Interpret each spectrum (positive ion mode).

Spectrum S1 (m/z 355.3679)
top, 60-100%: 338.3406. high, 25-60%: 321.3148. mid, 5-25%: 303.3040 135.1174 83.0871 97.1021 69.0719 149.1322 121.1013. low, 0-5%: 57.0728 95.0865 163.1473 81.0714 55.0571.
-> Best ion formula, uncertain: C22H47N2O+. Estimated probability 0.81. Elutes at 276 s.
Peak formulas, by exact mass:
- 338.3406 C22H44NO+ loss of NH3
- 163.1473 C12H19+
- 149.1322 C11H17+
- 135.1174 C10H15+
- 121.1013 C9H13+
- 97.1021 C7H13+
- 95.0865 C7H11+

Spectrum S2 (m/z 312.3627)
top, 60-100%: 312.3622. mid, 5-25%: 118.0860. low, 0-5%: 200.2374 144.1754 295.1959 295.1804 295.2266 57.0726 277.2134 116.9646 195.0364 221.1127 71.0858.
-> By mass alone: 144.1754 C9H22N+. Elutes at 264 s.

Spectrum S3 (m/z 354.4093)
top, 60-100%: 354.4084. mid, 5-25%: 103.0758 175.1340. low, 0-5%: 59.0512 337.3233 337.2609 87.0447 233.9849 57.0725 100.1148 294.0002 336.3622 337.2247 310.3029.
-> By mass alone: 103.0758 C5H11O2+, 87.0447 C4H7O2+. Elutes at 268 s.

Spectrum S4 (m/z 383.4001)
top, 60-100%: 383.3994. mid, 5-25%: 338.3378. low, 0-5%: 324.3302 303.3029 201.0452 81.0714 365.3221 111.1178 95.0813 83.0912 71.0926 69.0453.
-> Best ion formula, uncertain: C24H51N2O+. A better scan would help confirm this. Elutes at 274 s.

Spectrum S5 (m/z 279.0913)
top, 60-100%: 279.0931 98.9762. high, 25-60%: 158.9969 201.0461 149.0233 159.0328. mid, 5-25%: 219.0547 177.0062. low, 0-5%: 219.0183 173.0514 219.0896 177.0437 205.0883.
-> Likely metal adduct ion. Estimated probability 0.56. Elutes at 268 s.

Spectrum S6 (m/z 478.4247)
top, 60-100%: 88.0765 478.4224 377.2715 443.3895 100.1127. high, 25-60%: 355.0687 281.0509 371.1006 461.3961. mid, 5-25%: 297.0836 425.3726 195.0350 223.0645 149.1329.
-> Losses from the precursor: H2O + NH3 to 443.3895. By mass alone: 149.1329 C11H17+, 100.1127 C6H14N+, 88.0765 C4H10NO+. Elutes at 266 s.

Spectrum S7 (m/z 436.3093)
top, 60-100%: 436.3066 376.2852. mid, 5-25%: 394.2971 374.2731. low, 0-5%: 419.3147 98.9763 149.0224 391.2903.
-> Formula candidates: C22H46NO5S+, score 0.09. Elutes at 276 s.

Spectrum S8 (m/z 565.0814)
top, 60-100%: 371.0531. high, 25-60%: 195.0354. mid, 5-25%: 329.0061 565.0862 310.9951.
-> Formula candidates: C16H27N2O16P2+, score 0.16. Elutes at 271 s.

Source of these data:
Sample origin: Homo sapiens
This injection: material: cultured liver cells; strain: Huh-7; method: positive mode QTOF
Title: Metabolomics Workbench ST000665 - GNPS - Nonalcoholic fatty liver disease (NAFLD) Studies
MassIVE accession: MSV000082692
